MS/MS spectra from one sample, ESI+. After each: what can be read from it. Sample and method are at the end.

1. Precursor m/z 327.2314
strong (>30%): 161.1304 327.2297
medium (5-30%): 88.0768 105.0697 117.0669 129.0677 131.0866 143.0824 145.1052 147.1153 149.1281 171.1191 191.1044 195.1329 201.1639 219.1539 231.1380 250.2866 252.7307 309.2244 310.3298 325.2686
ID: By mass alone: 149.1281 C6H17N2O2+, 105.0697 C8H9+. It comes off at 7.6 min.

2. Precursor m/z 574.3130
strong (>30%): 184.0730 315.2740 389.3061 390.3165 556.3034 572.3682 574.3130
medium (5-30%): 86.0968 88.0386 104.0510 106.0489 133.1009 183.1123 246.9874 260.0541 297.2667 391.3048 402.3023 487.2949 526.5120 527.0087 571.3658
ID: Losses from the precursor: H2O to 556.3034. A weak lead: LPS 22:4, C28H48NO9P, [M+H]+. A better scan would help confirm this. It comes off at 7.6 min.

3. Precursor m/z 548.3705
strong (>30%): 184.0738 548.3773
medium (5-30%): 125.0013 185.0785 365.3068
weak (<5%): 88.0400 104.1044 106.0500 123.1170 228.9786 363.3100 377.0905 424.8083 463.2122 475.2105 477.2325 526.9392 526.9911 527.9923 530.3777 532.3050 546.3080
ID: A weak lead: LPC 20:2, C28H54NO7P, [M+H]+. It comes off at 7.6 min.

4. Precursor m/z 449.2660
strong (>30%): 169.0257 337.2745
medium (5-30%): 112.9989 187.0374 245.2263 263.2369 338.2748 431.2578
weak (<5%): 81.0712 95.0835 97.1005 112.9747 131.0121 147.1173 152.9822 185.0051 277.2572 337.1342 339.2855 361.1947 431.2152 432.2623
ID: Tentatively CCCCCC=CCC=CCCCCCCCC(=O)OCC(O)COP(=O)(O)OC or a related isomer (C22H41O7P, [M+H]+). Class: Glycerophospholipids. It comes off at 7.8 min.
Possible structures for C22H41O7P [M+H]+ (probability): CCCCCC=CCC=CCCCCCCCC(=O)OCC(O)COP(=O)(O)OC: 34%; CCCCCC=CCC=CCCCCCCCC(=O)OC(CO)COP(=O)(O)OC (in silico): 4%; something else: 62%

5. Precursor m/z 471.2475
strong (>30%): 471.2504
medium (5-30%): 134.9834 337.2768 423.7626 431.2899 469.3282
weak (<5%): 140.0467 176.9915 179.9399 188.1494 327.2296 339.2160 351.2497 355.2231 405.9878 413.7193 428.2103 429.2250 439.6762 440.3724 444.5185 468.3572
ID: Best ion formula, uncertain: C22H41NaO7P+. Another ion of the same compound would help confirm this. It comes off at 7.9 min.

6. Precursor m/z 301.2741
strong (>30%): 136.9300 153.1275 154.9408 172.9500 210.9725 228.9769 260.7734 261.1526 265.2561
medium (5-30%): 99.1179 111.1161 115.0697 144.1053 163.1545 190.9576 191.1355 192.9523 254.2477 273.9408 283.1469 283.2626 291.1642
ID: Losses from the precursor: H2O to 283.2626. Best ion formula, uncertain: C18H37O3+. Some main peaks are unassigned, so the spectrum may be mixed. It comes off at 7.9 min.

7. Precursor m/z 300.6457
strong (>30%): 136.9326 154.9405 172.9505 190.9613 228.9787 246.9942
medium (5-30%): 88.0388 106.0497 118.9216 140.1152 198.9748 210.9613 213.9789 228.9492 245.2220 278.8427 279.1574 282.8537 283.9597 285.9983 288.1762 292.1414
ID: Reads as inorganic or metal-containing ion. It comes off at 8.0 min.

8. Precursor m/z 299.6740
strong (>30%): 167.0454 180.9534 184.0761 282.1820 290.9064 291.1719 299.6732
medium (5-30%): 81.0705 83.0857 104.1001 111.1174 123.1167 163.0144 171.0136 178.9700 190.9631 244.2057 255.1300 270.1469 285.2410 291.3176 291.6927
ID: By mass alone: 83.0857 C6H11+. It comes off at 8.2 min.

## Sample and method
Organism or sample type: Mus musculus
Instrument: Bruker impact HD (Q-TOF)
Study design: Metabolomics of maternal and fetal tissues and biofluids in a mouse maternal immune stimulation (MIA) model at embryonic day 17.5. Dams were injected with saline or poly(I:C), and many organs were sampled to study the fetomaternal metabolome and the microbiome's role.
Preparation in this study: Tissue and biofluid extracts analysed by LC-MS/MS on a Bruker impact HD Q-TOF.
Run details: treatment: saline (vehicle control); time: embryonic day 17.5; material: maternal small intestine
Project: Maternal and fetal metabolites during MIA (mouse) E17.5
